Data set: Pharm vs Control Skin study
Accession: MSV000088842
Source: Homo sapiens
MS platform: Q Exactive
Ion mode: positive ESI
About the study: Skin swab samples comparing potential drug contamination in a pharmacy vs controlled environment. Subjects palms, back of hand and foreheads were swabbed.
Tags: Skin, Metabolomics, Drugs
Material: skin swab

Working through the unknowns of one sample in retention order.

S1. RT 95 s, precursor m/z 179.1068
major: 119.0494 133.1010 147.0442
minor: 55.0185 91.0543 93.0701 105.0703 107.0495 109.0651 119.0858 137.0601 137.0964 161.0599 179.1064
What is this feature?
Ion formula C11H15O2+; adduct and structure open.

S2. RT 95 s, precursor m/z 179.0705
major: 119.0493 [C8H7O+ loss of C2H4O2] 133.1012 147.0443 [C9H7O2+ loss of CH4O]
minor: 91.0545 [C7H7+ loss of C3H4O3] 105.0704 [C8H9+ loss of C2H2O3] 107.0495 [C7H7O+ loss of C3H4O2] 109.0648 [C7H9O+ loss of C3H2O2] 119.0859 121.0647 [C8H9O+ loss of C2H2O2] 137.0600 [C8H9O2+ loss of C2H2O] 137.0964 161.0791 161.0967 179.0706 [precursor]
What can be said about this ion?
Tentatively Methyl 4-hydroxycinnamate, COC(=O)C=Cc1ccc(O)cc1 or a related isomer (C10H10O3, [M+H]+). Confidence 0.53.
Chance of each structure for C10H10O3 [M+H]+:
  Methyl 4-hydroxycinnamate, COC(=O)C=Cc1ccc(O)cc1, p=0.39
  Coniferyl aldehyde, COc1cc(C=CC=O)ccc1O, p=0.07
  none of these, p=0.54

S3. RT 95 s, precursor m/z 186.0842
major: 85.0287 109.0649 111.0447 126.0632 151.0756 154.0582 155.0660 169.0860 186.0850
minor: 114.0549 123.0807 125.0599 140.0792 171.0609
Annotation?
Ion formula probably C9H13O4+. What was isolated is the M+1 isotope of that ion.

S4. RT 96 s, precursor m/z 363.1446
major: 167.0707 [C9H11O3+]
minor: 77.8759 77.8804 77.8880 97.9547 162.9460 181.0497 [C9H9O4+] 187.9534 198.1276
Which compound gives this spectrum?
C19H23O7+; most likely C19H22O7 as [M+H]+. No structure assigned. A better scan would help confirm this. Confidence 0.90.

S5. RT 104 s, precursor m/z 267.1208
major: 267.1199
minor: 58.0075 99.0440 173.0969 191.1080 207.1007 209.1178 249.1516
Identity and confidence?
Ion formula probably C12H20NaO5+. A better scan would help confirm this.

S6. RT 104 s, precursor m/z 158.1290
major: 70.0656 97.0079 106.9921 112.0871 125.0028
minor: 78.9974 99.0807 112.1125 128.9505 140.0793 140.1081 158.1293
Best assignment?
Ion formula probably C7H16N3O+. Much of the strong signal is not assigned to this ion.

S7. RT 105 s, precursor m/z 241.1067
major: 71.0495 [C4H7O+] 95.0493 [C6H7O+] 99.0445 [C5H7O2+] 109.0648 [C7H9O+] 123.0806 135.0806 [C9H11O+] 163.0755 [C10H11O2+ loss of C2H6O3] 165.0912 [C10H13O2+ loss of C2H4O3] 177.0919 [C11H13O2+ loss of CH2O2 + H2O] 181.0858 [C10H13O3+ loss of C2H4O2] 195.1018 [C11H15O3+ loss of CH2O2] 205.0860 [C12H13O3+ loss of 2 H2O] 223.0966 [C12H15O4+ loss of H2O] 241.1054 [precursor]
Which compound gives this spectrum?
Ion formula probably C12H17O5+. A better scan would help confirm this. Confidence 0.82.

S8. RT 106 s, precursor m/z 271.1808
major: 182.0968 [C13H12N+ (*C(C)(c1ccccc1)c1ccccn1)]
minor: 72.0811 90.0915 [C4H12NO+ (*OCCN(C)C)] 167.0734 [C12H9N+•] 271.1819 [precursor]
Which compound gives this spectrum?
[M+H]+ of C17H22N2O, probably Doxylamine, CN(C)CCOC(C)(c1ccccc1)c1ccccn1. Confidence 0.87.
Chance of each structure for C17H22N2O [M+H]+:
  Doxylamine, CN(C)CCOC(C)(c1ccccc1)c1ccccn1, p=0.87
  none of these, p=0.13

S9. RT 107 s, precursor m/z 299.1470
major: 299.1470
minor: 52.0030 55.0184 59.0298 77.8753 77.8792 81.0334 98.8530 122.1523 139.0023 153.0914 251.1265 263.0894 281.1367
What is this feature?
Ion formula probably C13H24NaO6+. A better scan would help confirm this.

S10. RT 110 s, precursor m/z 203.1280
major: 93.0701 [C7H9+] 111.0807 [C7H11O+ loss of C3H8O3] 139.0755 [C8H11O2+ loss of C2H8O2] 167.0706
minor: 55.0549 [C4H7+] 67.0548 [C5H7+] 81.0703 [C6H9+] 83.0857 [C6H11+] 107.0858 [C8H11+ loss of C2H8O4] 121.0652 [C8H9O+ loss of C2H10O3] 121.1012 [C9H13+ loss of CH6O4] 129.0186 167.1068 [C10H15O2+ loss of 2 H2O] 203.1280 [precursor]
Annotation?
Tentatively Sebacic acid, O=C(O)CCCCCCCCC(=O)O or a related isomer (C10H18O4, [M+H]+). Confidence 0.52.
Chance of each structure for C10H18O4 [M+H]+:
  Sebacic acid, O=C(O)CCCCCCCCC(=O)O, p=0.43
  none of these, p=0.57

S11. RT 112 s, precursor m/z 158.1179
major: 55.0550 [C4H7+] 56.0502 [C3H6N+] 70.0658 [C4H8N+ loss of C4H8O2] 78.9977 95.0857 [C7H11+ loss of CH5NO2] 97.0079 97.1013 [C7H13+ loss of CH3NO2] 106.9922 125.0028 140.1071 [C8H14NO+ loss of H2O] 158.1188 [precursor]
minor: 112.1125 [C7H14N+ loss of CH2O2] 122.0970 [C8H12N+ loss of 2 H2O] 123.0808
Annotation?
Ion formula C8H16NO2+; adduct and structure open. Confidence 0.99.

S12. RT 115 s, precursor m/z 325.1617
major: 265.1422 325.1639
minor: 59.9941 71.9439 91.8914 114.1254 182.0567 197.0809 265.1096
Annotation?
Ion formula probably C15H26NaO6+. A better scan would help confirm this.

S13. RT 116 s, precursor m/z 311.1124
major: 77.8812 93.0700 [C7H9+] 103.0393 [C4H7O3+] 197.0811 [C10H13O4+] 206.0568 [C11H10O4+•] 209.0803 [C11H13O4+] 221.0805 [C12H13O4+ loss of C3H6O3] 236.0703 251.0905 311.1116 [precursor]
Identity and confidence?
Ion formula probably C15H19O7+. A better scan would help confirm this. Confidence 0.77.

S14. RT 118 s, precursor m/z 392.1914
major: 107.0493 [C7H7O+] 163.0760 [C10H11O2+] 167.0705 [C9H11O3+] 195.1015 [C11H15O3+] 213.1122 [C11H17O4+]
minor: 77.8820 77.8863 135.0805 [C9H11O+] 149.0235 [C8H5O3+] 185.0813 [C9H13O4+]
What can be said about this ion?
Tentatively Dihydrosyringin, COc1cc(CCCO)cc(OC)c1OC1OC(CO)C(O)C(O)C1O or a related isomer (C17H26O9, [M+NH4]+). Confidence 0.60.
Chance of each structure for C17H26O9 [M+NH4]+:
  Dihydrosyringin, COc1cc(CCCO)cc(OC)c1OC1OC(CO)C(O)C(O)C1O, p=0.60
  none of these, p=0.40

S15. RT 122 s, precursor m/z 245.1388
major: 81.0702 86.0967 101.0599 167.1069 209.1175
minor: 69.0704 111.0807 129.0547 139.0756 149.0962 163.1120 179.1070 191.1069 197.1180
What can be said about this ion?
Losses from the precursor: 2 H2O to 209.1175. By mass alone: 167.1069 C10H15O2+, 139.0756 C8H11O2+, 129.0547 C6H9O3+, 111.0807 C7H11O+, 101.0599 C5H9O2+, 86.0967 C5H12N+, 81.0702 C6H9+, 69.0704 C5H9+. Commonly read as 86.0967 (leucine or isoleucine immonium), though other structures fit.

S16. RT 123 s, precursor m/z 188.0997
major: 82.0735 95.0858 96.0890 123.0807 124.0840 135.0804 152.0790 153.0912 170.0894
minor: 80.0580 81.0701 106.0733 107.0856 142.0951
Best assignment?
Ion formula probably C9H15O4+. What was isolated is the M+1 isotope of that ion.

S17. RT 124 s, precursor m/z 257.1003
major: 95.0857 [C7H11+] 99.0442 [C5H7O2+] 123.0807 137.0599 [C8H9O2+] 140.1071 197.1176 257.1000 [precursor]
minor: 81.0702 [C6H9+] 95.0492 [C6H7O+] 101.0599 [C5H9O2+] 107.0858 [C8H11+] 133.0649 [C9H9O+] 141.0909 [C8H13O2+] 165.0920 [C10H13O2+ loss of H5NaO4]
Annotation?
C10H18NaO6+; most likely C10H18O6 as [M+Na]+. No structure assigned. This ion alone may not settle the call. Confidence 0.93.

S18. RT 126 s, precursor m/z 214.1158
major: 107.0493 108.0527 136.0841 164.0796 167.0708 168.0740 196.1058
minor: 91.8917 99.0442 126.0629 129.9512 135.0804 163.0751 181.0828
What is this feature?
Ion formula C11H17O4+; adduct and structure open. What was isolated is the M+1 isotope of that ion.

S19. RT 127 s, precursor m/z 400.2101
major: 104.1072 [C5H14NO+] 184.0737 [C5H15NO4P+] 400.2111 [precursor]
minor: 57.0117 60.0815 [C3H10N+] 86.0969 [C5H12N+] 91.8922 91.9679 125.0008 [C2H6O4P+] 129.0434 137.1689 217.1432 [C11H21O4+] 222.9184 382.1997 [C16H33NO7P+ loss of H2O]
What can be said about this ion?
Tentatively the lipid LPC 8:0;O (C16H34NO8P, [M+H]+). Confidence 0.61.

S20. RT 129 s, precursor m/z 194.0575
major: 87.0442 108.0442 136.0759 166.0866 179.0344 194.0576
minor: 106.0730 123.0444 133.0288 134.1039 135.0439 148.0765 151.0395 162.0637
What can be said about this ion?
By mass alone: 123.0444 C7H7O2+, 108.0442 C6H6NO+, 87.0442 C4H7O2+.

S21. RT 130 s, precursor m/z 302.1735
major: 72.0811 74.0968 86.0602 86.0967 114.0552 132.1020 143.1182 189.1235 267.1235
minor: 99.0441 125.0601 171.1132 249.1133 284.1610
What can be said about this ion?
By mass alone: 143.1182 C7H15N2O+, 132.1020 C6H14NO2+, 125.0601 C7H9O2+, 114.0552 C5H8NO2+, 99.0441 C5H7O2+, 86.0967 C5H12N+, 86.0602 C4H8NO+, 74.0968 C4H12N+, 72.0811 C4H10N+. Commonly read as 86.0967 (leucine or isoleucine immonium), though other structures fit.

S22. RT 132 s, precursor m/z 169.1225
major: 71.0495 [C4H7O+ loss of C6H10O] 81.0702 [C6H9+ loss of C4H8O2] 95.0494 [C6H7O+ loss of C4H10O] 95.0857 [C7H11+ loss of C3H6O2] 99.0442 [C5H7O2+ loss of C5H10] 109.0287 109.0650 [C7H9O+ loss of C3H8O] 111.0442 [C6H7O2+ loss of C4H10] 123.0805 125.0599 [C7H9O2+ loss of C3H8] 126.0314 141.0547 141.0912 [C8H13O2+ loss of C2H4] 151.0755
Which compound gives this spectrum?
C10H17O2+; most likely C10H16O2 as [M+H]+. No structure assigned. Confidence 0.83.

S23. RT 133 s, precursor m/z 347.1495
major: 211.0757 [C14H11O2+] 253.0863 [C16H13O3+ loss of C3H10O3]
minor: 183.0806 185.0814 [C9H13O4+] 211.0963 225.0911 [C15H13O2+] 249.0916 251.1065 [C17H15O2+ loss of C2H8O4] 257.0966 [C19H13O+ loss of H10O5] 265.1230 269.1178 275.1076 [C19H15O2+ loss of H8O4] 293.1175 [C19H17O3+ loss of 3 H2O] 311.1296
Best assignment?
Tentatively Oc1ccc2cc1-c1cc(ccc1O)CC(O)C(O)CC(O)C(O)C2 or a related isomer (C19H22O6, [M+H]+). Confidence 0.50.
Chance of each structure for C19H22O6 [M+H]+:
  Oc1ccc2cc1-c1cc(ccc1O)CC(O)C(O)CC(O)C(O)C2, p=0.35
  Oc1ccc2cc1-c1cc(ccc1O)CC(O)C(O)C(O)CC(O)C2, p=0.11
  none of these, p=0.54

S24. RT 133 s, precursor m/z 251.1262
major: 233.1177 251.1262 [precursor]
minor: 93.0698 [C7H9+] 95.0493 [C6H7O+] 107.0493 [C7H7O+] 123.0808 135.0805 [C9H11O+] 145.0650 [C10H9O+] 173.0967 [C12H13O+ loss of H7NaO3] 181.0860 [C10H13O3+ loss of C2H7NaO] 191.1075 [C12H15O2+ loss of H5NaO2] 193.0843 [C9H14NaO3+ loss of C3H6O] 201.0917 219.1021
Best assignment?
Ion formula probably C12H20NaO4+. This ion alone may not settle the call. Confidence 0.64.

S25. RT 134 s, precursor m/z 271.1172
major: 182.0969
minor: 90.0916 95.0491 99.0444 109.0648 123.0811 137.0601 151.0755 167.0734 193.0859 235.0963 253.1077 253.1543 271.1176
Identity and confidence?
By mass alone: 99.0444 C5H7O2+, 90.0916 C4H12NO+.

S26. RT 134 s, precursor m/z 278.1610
major: 99.0441 [C5H7O2+] 136.0619 278.1611 [precursor]
minor: 61.0289 [C2H5O2+] 71.0496 [C4H7O+] 77.8877 77.8916 123.0800 162.0273 165.0910 [C10H13O2+] 198.9014 243.1241 [C12H19O5+ loss of H2O + NH3] 260.1518
Identity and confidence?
C12H24NO6+; most likely C12H20O6 as [M+NH4]+. No structure assigned. A better scan would help confirm this. Confidence 0.73.

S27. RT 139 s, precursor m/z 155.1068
major: 67.0547 [C5H7+ loss of C4H8O2] 71.0495 [C4H7O+ loss of C5H8O] 81.0702 [C6H9+ loss of C3H6O2] 95.0493 [C6H7O+ loss of C3H8O] 95.0857 [C7H11+ loss of C2H4O2] 97.0649 [C6H9O+ loss of C3H6O] 99.0443 [C5H7O2+ loss of C4H8] 109.0650 [C7H9O+ loss of C2H6O] 109.1014 [C8H13+ loss of CH2O2] 123.0443 137.0963 [C9H13O+ loss of H2O] 140.0471 155.1069 [precursor]
minor: 69.0340 [C4H5O+ loss of C5H10O]
What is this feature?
C9H15O2+; most likely C9H14O2 as [M+H]+. No structure assigned. Confidence 0.82.

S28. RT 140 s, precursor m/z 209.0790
major: 71.0496 [C4H7O+] 93.0701 [C7H9+] 107.0857 [C8H11+] 119.0858 121.0650 [C8H9O+ loss of CH5NaO3] 123.0806 131.0857 133.1014 149.0599 [C9H9O2+ loss of H5NaO2] 149.0964 151.1121 173.1328 177.0548 209.0790 [precursor]
What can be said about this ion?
C9H14NaO4+; most likely C9H14O4 as [M+Na]+. No structure assigned. This ion alone may not settle the call. Confidence 0.73.

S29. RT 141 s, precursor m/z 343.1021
major: 181.0498 [C9H9O4+]
minor: 69.0341 81.0337 [C5H5O+] 85.0290 [C4H5O2+] 95.0495 99.0445 109.0289 [C6H5O2+] 137.0604 140.0477 149.0970 155.0709 163.0760 199.0607 325.0923 [C15H17O8+ loss of H2O]
Best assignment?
Tentatively COc1cc(C(=O)OCC2OC(O)C(O)C(O)C2O)cc(OC)c1O or a related isomer (C15H20O10, [M+H-H2O]+). Likely class: Tannins. Confidence 0.58.
Chance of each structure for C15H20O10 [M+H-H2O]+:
  COc1cc(C(=O)OCC2OC(O)C(O)C(O)C2O)cc(OC)c1O, p=0.58
  Benzoic acid + 1O, 2MeO, O-Hex, COc1cc(C(=O)OC2OC(CO)C(O)C(O)C2O)cc(OC)c1O, p=0.05
  none of these, p=0.37
